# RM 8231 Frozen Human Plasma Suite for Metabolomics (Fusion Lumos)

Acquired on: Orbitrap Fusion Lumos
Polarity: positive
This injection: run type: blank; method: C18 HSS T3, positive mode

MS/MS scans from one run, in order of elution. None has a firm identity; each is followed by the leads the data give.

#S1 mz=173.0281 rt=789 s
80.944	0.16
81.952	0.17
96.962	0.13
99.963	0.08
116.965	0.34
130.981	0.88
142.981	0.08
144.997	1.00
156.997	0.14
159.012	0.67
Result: Likely inorganic or metal-containing ion. A better scan would help confirm this.

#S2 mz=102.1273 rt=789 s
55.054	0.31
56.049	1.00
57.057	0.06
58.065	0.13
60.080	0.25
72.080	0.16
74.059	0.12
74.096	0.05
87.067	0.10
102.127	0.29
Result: Likely formula C6H15N ([M+H]+, ion C6H16N+).

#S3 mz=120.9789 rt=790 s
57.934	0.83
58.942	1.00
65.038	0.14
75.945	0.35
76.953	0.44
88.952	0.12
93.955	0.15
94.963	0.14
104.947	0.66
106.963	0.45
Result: Likely inorganic or metal-containing ion.

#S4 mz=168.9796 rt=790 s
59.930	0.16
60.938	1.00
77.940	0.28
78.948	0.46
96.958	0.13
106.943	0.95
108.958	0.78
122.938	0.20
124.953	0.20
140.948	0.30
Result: Likely inorganic or metal-containing ion.

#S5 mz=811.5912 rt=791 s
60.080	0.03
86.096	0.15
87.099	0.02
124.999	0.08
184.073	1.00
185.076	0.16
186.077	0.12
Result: Tentative composition C43H85N2NaO8P+. Another ion of the same compound would help confirm this.
Fragment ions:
- 86.096 = C5H12N+

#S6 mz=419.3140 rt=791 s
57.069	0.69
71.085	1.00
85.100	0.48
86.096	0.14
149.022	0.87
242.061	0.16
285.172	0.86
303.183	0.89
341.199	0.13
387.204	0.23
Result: Fragments with one fitting formula: 86.096 C5H12N+, 85.100 C6H13+, 71.085 C5H11+, 57.069 C4H9+. No confident formula. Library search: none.

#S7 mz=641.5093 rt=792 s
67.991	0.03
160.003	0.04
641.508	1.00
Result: Tentative composition C39H70NaO5+. A better scan would help confirm this.

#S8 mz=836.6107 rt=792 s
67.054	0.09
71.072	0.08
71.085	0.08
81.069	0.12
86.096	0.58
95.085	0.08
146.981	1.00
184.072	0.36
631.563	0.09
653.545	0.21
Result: Likely formula C46H88NO8P ([M+Na]+, ion C46H88NNaO8P+). Likely class: Glycerophospholipids.
Fragment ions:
- 146.981 = C2H5NaO4P+
- 95.085 = C7H11+
- 86.096 = C5H12N+
- 81.069 = C6H9+
- 71.085 = C5H11+
- 67.054 = C5H7+

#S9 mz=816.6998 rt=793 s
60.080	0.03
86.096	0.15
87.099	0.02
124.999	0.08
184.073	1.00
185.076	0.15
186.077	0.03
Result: Tentatively the lipid SM 42:1;O2 (C47H95N2O6P, [M+H]+). What was isolated is the M+1 isotope of that ion.

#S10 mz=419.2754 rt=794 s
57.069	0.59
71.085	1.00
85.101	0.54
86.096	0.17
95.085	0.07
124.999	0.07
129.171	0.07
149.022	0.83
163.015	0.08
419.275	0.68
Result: Fragments with one fitting formula: 95.085 C7H11+, 86.096 C5H12N+, 85.101 C6H13+, 71.085 C5H11+, 57.069 C4H9+. Commonly read as 86.096 (leucine or isoleucine immonium), though other structures fit. No confident formula. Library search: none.

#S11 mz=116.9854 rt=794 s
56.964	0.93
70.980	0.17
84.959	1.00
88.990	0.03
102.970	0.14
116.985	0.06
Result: Likely inorganic or metal-containing ion.

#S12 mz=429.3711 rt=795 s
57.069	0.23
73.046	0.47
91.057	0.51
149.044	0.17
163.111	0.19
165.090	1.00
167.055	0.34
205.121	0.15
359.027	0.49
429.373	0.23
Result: Tentative composition C29H49O2+.

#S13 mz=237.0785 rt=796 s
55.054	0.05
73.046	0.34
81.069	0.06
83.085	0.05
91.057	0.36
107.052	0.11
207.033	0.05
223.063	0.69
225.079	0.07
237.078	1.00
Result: Likely siloxane background ion.

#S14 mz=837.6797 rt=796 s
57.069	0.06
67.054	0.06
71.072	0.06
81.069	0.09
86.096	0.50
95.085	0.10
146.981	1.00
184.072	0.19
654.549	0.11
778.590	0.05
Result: Probably SM 42:1;O2, C47H95N2O6P, as [M+Na]+. A better scan would help confirm this.
Fragment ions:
- 146.981 = C2H5NaO4P+
- 95.085 = C7H11+
- 86.096 = C5H12N+
- 81.069 = C6H9+
- 67.054 = C5H7+
- 57.069 = C4H9+

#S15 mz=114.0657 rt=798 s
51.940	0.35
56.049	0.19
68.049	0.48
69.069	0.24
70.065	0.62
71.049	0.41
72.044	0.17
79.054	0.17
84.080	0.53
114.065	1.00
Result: Likely formula C4H7N3O ([M+H]+, ion C4H8N3O+).
